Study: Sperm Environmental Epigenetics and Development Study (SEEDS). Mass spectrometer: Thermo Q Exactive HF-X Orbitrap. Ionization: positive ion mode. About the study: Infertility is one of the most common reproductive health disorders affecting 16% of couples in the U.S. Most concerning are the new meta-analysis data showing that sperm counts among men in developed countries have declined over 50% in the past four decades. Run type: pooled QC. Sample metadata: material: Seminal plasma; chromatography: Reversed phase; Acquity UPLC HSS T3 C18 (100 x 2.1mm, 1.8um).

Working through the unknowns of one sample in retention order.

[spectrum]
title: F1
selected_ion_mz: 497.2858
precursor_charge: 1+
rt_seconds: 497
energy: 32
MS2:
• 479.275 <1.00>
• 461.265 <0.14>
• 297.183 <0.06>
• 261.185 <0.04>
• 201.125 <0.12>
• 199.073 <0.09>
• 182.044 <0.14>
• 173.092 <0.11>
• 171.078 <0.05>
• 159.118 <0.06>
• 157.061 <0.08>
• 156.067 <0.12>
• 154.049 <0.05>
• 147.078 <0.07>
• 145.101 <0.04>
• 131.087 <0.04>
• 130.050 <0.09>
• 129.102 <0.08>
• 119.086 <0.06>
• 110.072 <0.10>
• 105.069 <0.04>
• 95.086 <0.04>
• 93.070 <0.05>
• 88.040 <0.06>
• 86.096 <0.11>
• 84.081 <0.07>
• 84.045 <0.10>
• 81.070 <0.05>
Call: Composition C25H41N2O8+; not identified further. This scan alone may not settle the call. Estimated probability 0.94.
Peak assignments: m/z 479.275 C25H39N2O7+ | m/z 461.265 C25H37N2O6+ | m/z 182.044 C8H8NO4+ | m/z 173.092 C7H13N2O3+ | m/z 159.118 C12H15+ | m/z 157.061 C6H9N2O3+ | m/z 154.049 C7H8NO3+ | m/z 145.101 C11H13+ | m/z 130.050 C5H8NO3+ | m/z 129.102 C6H13N2O+ | m/z 119.086 C9H11+ | m/z 105.069 C8H9+ | m/z 95.086 C7H11+ | m/z 93.070 C7H9+ | m/z 88.040 C3H6NO2+ | m/z 86.096 C5H12N+ | m/z 84.081 C5H10N+ | m/z 84.045 C4H6NO+ | m/z 81.070 C6H9+

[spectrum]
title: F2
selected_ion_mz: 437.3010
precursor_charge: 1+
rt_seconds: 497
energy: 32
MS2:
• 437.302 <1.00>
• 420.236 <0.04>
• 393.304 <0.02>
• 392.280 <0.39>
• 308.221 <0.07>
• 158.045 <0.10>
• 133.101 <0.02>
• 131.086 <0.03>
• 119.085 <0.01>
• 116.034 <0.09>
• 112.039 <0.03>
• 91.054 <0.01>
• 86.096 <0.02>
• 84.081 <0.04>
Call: Tentative composition C24H41N2O5+. This scan alone may not settle the call. Estimated probability 0.79.
Peak assignments: m/z 437.302 precursor | m/z 392.280 C23H38NO4+ | m/z 308.221 C18H30NO3+ | m/z 158.045 C6H8NO4+ | m/z 133.101 C10H13+ | m/z 131.086 C10H11+ | m/z 116.034 C4H6NO3+ | m/z 112.039 C5H6NO2+ | m/z 86.096 C5H12N+ | m/z 84.081 C5H10N+

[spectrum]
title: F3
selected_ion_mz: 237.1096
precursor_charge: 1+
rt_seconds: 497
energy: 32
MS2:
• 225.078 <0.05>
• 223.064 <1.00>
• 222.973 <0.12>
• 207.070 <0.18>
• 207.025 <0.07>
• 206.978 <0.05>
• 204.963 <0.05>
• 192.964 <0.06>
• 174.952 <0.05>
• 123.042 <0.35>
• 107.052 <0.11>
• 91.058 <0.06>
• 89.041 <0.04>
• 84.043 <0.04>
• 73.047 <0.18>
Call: Reads as siloxane background ion. Estimated probability 0.95. The spectrum may be mixed.

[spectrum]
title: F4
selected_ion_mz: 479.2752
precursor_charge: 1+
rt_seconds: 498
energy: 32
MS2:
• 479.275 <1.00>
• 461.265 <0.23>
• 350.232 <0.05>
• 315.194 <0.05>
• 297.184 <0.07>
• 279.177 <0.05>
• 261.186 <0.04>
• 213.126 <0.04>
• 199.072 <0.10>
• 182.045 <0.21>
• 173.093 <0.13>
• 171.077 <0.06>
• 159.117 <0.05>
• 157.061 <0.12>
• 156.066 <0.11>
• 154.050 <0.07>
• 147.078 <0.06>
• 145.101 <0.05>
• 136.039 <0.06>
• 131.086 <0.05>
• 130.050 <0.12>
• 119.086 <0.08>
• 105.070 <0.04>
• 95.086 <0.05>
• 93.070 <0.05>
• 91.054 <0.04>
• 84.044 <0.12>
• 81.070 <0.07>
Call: Tentative composition C25H39N2O7+. Estimated probability 0.63.
Peak assignments: m/z 479.275 precursor | m/z 461.265 C25H37N2O6+ | m/z 350.232 C20H32NO4+ | m/z 297.184 C20H25O2+ | m/z 261.186 C17H25O2+ | m/z 199.072 C8H11N2O4+ | m/z 182.045 C8H8NO4+ | m/z 173.093 C7H13N2O3+ | m/z 171.077 C7H11N2O3+ | m/z 159.117 C12H15+ | m/z 157.061 C6H9N2O3+ | m/z 156.066 C7H10NO3+ | m/z 154.050 C7H8NO3+ | m/z 145.101 C11H13+ | m/z 136.039 C7H6NO2+ | m/z 131.086 C10H11+ | m/z 130.050 C5H8NO3+ | m/z 119.086 C9H11+ | m/z 105.070 C8H9+ | m/z 95.086 C7H11+ | m/z 93.070 C7H9+ | m/z 91.054 C7H7+ | m/z 84.044 C4H6NO+ | m/z 81.070 C6H9+

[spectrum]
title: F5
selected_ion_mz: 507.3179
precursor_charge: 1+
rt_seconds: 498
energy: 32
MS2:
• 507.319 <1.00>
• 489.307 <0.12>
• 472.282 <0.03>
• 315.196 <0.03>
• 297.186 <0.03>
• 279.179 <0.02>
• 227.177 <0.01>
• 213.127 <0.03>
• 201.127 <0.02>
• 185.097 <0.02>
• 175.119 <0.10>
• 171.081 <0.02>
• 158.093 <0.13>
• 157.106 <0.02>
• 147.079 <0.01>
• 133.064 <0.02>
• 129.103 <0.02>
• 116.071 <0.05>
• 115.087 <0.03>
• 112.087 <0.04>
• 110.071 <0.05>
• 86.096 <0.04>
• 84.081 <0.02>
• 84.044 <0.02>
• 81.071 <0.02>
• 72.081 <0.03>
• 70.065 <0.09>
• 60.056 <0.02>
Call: C26H43N4O6+; most likely C26H42N4O6 as [M+H]+. No structure assigned. Estimated probability 0.80.
Peak assignments: m/z 507.319 precursor | m/z 489.307 C26H41N4O5+ | m/z 472.282 C26H38N3O5+ | m/z 315.196 C20H27O3+ | m/z 297.186 C20H25O2+ | m/z 213.127 C15H17O+ | m/z 201.127 C14H17O+ | m/z 185.097 C13H13O+ | m/z 175.119 C6H15N4O2+ | m/z 171.081 C12H11O+ | m/z 158.093 C6H12N3O2+ | m/z 147.079 C8H9N3+• | m/z 133.064 C9H9O+ | m/z 129.103 C6H13N2O+ | m/z 116.071 C5H10NO2+ | m/z 115.087 C5H11N2O+ | m/z 112.087 C5H10N3+ | m/z 110.071 C5H8N3+ | m/z 86.096 C5H12N+ | m/z 84.081 C5H10N+ | m/z 84.044 C4H6NO+ | m/z 81.071 C6H9+ | m/z 72.081 C4H10N+ | m/z 70.065 C4H8N+

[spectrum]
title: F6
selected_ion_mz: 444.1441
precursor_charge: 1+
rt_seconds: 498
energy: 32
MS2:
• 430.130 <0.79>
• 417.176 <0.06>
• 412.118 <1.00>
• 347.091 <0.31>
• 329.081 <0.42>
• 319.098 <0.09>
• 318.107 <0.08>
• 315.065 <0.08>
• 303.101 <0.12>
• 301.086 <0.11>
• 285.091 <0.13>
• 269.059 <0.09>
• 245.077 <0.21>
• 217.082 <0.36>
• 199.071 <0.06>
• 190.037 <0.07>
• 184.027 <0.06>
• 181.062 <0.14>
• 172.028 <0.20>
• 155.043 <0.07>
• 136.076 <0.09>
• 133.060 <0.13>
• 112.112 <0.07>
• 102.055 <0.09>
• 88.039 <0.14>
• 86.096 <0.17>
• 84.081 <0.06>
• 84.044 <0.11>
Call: Precursor loses CH4O to 412.118. By mass alone: 112.112 C7H14N+, 102.055 C4H8NO2+, 88.039 C3H6NO2+, 86.096 C5H12N+, 84.081 C5H10N+, 84.044 C4H6NO+. Commonly read as 86.096 (leucine or isoleucine immonium), though other structures fit. No confident formula. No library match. The spectrum may be mixed.

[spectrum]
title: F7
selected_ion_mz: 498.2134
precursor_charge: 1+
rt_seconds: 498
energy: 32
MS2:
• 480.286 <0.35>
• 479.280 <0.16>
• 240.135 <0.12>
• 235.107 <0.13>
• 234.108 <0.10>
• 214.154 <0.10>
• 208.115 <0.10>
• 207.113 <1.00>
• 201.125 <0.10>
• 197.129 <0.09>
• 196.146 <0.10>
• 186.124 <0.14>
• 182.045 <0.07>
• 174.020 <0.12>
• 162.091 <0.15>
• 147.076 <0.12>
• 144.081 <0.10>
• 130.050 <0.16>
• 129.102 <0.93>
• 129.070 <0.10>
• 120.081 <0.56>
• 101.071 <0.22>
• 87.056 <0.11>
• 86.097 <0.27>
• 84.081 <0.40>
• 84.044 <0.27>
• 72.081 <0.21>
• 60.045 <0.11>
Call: By mass alone: 147.076 C5H11N2O3+, 144.081 C10H10N+, 130.050 C5H8NO3+, 129.102 C6H13N2O+, 129.070 C10H9+, 120.081 C8H10N+, 101.071 C4H9N2O+, 87.056 C3H7N2O+, 86.097 C5H12N+, 84.081 C5H10N+, 84.044 C4H6NO+, 72.081 C4H10N+, 60.045 C2H6NO+. Commonly read as 120.081 (phenylalanine immonium), 86.097 (leucine or isoleucine immonium), 84.081 (lysine or pipecolate immonium), though other structures fit. No confident formula. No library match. The spectrum may be mixed.

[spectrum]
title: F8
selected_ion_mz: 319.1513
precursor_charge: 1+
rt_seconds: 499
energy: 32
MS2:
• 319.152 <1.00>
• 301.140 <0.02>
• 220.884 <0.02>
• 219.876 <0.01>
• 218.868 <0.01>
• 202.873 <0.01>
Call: Tentative composition C16H24NaO5+. This scan alone may not settle the call.

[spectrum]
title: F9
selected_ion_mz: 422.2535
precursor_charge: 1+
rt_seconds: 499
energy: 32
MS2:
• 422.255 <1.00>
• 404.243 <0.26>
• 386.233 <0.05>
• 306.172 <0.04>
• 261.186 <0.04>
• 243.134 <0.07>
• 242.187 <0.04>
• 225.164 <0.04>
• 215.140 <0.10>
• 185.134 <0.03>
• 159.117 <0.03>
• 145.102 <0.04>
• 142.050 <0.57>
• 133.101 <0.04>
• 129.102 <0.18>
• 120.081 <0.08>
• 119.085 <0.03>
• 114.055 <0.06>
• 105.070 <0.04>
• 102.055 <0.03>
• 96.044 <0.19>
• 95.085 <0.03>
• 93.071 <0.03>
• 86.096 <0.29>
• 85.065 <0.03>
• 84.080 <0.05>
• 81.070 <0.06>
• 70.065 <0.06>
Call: Tentative composition C23H36NO6+. Estimated probability 0.63.
Peak assignments: m/z 422.255 precursor | m/z 404.243 C23H34NO5+ | m/z 386.233 C23H32NO4+ | m/z 261.186 C17H25O2+ | m/z 225.164 C17H21+ | m/z 159.117 C12H15+ | m/z 145.102 C11H13+ | m/z 142.050 C6H8NO3+ | m/z 133.101 C10H13+ | m/z 120.081 C8H10N+ | m/z 119.085 C9H11+ | m/z 114.055 C5H8NO2+ | m/z 105.070 C8H9+ | m/z 102.055 C4H8NO2+ | m/z 96.044 C5H6NO+ | m/z 95.085 C7H11+ | m/z 93.071 C7H9+ | m/z 86.096 C5H12N+ | m/z 85.065 C5H9O+ | m/z 84.080 C5H10N+ | m/z 81.070 C6H9+ | m/z 70.065 C4H8N+

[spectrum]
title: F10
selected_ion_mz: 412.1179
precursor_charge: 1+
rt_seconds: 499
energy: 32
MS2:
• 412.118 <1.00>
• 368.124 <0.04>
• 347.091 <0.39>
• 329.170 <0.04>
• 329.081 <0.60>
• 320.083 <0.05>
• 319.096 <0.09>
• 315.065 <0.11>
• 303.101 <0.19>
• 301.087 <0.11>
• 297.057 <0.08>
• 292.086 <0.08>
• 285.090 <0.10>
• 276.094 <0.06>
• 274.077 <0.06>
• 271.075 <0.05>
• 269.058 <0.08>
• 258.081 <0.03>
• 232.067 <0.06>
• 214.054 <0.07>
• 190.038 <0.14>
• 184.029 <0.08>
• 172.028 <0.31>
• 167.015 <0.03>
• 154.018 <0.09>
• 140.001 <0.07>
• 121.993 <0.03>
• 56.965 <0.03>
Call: Reads as metal adduct ion. Estimated probability 0.52.

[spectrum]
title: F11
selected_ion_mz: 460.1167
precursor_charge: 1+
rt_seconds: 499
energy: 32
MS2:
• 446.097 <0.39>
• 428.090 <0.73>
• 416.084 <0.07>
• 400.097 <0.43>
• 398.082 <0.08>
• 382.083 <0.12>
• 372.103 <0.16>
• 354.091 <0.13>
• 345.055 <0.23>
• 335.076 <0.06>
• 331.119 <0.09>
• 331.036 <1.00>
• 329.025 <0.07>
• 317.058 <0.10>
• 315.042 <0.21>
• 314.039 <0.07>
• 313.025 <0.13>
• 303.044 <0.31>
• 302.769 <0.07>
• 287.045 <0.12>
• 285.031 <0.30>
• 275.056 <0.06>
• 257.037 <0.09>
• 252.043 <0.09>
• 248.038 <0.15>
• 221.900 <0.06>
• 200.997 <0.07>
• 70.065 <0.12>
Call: Precursor loses C2H4O2 to 400.097. By mass alone: 70.065 C4H8N+. No confident formula. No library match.

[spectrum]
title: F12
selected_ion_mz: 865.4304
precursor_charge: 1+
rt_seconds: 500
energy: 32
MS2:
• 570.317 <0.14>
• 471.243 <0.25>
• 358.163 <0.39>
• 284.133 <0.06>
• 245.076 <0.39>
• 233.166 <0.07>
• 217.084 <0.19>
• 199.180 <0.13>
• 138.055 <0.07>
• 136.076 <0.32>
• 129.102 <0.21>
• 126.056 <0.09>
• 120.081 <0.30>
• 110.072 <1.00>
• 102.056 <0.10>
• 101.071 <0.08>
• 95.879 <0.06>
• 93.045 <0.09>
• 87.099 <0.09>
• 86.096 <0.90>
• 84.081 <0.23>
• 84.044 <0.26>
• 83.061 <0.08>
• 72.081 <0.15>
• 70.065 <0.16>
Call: By mass alone: 138.055 C7H8NO2+, 136.076 C8H10NO+, 129.102 C6H13N2O+, 126.056 C6H8NO2+, 120.081 C8H10N+, 110.072 C5H8N3+, 102.056 C4H8NO2+, 101.071 C4H9N2O+, 93.045 C5H5N2+, 86.096 C5H12N+, 84.081 C5H10N+, 84.044 C4H6NO+, 83.061 C4H7N2+, 72.081 C4H10N+, 70.065 C4H8N+. Commonly read as 136.076 (tyrosine immonium), 120.081 (phenylalanine immonium), 110.072 (histidine immonium), though other structures fit. No confident formula. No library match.

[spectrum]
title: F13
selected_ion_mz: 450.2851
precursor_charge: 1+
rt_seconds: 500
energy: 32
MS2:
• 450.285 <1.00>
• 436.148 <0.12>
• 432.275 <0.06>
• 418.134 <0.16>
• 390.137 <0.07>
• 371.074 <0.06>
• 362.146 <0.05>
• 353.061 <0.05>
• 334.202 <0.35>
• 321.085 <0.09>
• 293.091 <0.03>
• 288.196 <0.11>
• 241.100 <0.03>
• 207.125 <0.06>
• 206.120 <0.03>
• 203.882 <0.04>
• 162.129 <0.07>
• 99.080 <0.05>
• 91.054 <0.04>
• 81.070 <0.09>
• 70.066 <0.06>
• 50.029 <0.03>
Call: Precursor loses H2O to 432.275. By mass alone: 99.080 C6H11O+, 91.054 C7H7+, 81.070 C6H9+, 70.066 C4H8N+. Commonly read as 70.066 (proline immonium), though other structures fit. No confident formula. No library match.

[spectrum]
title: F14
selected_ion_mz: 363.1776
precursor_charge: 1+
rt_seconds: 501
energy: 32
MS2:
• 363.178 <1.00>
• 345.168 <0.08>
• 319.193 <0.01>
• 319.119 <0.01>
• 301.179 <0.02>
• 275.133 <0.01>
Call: C18H28NaO6+; most likely C18H28O6 as [M+Na]+. No structure assigned. Estimated probability 0.77.
Structure candidates for C18H28O6 [M+Na]+, most likely first: CC1C=CC2=CC(O)CC(O)C2C1CCC(O)CC(O)CC(=O)O 12% | something else 88%
Peak assignments: m/z 363.178 precursor | m/z 345.168 C18H26NaO5+ | m/z 301.179 C17H26NaO3+

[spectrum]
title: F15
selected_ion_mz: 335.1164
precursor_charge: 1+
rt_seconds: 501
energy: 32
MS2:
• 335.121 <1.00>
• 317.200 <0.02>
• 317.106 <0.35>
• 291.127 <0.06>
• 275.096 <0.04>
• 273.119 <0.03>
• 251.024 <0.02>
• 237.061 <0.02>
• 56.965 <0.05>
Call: Precursor loses H2O to 317.106, CO2 to 291.127, C2H4O2 to 275.096. No confident formula. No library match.

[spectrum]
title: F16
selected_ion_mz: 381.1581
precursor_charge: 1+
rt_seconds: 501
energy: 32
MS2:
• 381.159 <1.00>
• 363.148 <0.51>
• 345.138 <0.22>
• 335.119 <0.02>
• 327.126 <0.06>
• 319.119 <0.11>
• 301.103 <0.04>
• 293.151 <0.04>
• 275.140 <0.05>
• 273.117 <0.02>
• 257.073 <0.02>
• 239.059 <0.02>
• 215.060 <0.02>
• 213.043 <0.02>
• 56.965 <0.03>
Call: Precursor loses H2O to 363.148, 2 H2O to 345.138, 3 H2O to 327.126. No confident formula. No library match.

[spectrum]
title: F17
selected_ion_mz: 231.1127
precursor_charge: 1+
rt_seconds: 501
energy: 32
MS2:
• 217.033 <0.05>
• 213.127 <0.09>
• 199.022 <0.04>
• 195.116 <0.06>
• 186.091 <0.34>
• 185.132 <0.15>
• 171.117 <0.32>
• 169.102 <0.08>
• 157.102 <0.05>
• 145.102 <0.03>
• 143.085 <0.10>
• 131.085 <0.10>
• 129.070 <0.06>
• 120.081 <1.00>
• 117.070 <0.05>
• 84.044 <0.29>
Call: Tentative composition C13H15N2O2+. This spectrum alone may not be enough to confirm it. Estimated probability 0.83. The spectrum may be mixed.
Structure candidates, most likely first: 4-amino-5-(2,3-dihydroindol-1-yl)-5-oxopentanoic acid, NC(CCC(=O)O)C(=O)N1CCc2ccccc21 as [M+H-H2O]+ 13% | 3-(1,3-dihydroisoindol-2-yl)piperidine-2,6-dione, O=C1CCC(N2Cc3ccccc3C2)C(=O)N1 as [M+H]+ 6% | O=C1NC2CCC(=O)N2C1Cc1ccccc1 as [M+H]+ 5% | N-(2-hydroxy-2-phenylethyl)-5-oxopyrrolidine-2-carboxamide, O=C1CCC(C(=O)NCC(O)c2ccccc2)N1 as [M+H-H2O]+ 3% | something else 73%
Peak assignments: m/z 186.091 C12H12NO+ | m/z 157.102 C12H13+ | m/z 143.085 C11H11+ | m/z 131.085 C10H11+ | m/z 129.070 C10H9+ | m/z 120.081 C8H10N+ | m/z 117.070 C9H9+ | m/z 84.044 C4H6NO+

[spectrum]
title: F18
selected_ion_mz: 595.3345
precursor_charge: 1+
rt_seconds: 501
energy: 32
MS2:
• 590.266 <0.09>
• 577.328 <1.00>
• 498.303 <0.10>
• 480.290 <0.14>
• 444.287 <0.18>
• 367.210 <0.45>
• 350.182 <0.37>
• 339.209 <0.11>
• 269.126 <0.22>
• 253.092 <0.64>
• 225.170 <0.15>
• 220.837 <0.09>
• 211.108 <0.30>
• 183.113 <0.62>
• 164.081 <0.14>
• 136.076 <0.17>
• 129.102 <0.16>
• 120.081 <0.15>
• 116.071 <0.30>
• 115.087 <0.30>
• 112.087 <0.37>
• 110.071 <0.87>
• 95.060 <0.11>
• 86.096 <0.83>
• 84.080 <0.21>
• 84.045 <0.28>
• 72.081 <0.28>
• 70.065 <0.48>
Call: By mass alone: 129.102 C6H13N2O+, 120.081 C8H10N+, 116.071 C5H10NO2+, 115.087 C5H11N2O+, 112.087 C5H10N3+, 110.071 C5H8N3+, 86.096 C5H12N+, 84.080 C5H10N+, 84.045 C4H6NO+, 72.081 C4H10N+, 70.065 C4H8N+. Commonly read as 120.081 (phenylalanine immonium), 110.071 (histidine immonium), 86.096 (leucine or isoleucine immonium), though other structures fit. No confident formula. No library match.

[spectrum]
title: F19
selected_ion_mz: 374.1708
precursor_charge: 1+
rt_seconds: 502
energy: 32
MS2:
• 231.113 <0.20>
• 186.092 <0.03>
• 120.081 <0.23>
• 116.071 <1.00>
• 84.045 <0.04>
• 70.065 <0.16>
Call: [M+H]+ of C19H23N3O5; a weak lead is O=C1CCC(C(=O)NC(Cc2ccccc2)C(=O)N2CCCC2C(=O)O)N1 or something close to it. Estimated probability 0.62.
Structure candidates, most likely first: O=C1CCC(C(=O)NC(Cc2ccccc2)C(=O)N2CCCC2C(=O)O)N1 as [M+H]+ 62% | Glu-Phe-Pro, NC(CCC(=O)O)C(=O)NC(Cc1ccccc1)C(=O)N1CCCC1C(=O)O as [M+H-H2O]+ 8% | something else 30%
Peak assignments: m/z 231.113 C13H15N2O2+ | m/z 120.081 C8H10N+ | m/z 116.071 C5H10NO2+ | m/z 70.065 C4H8N+
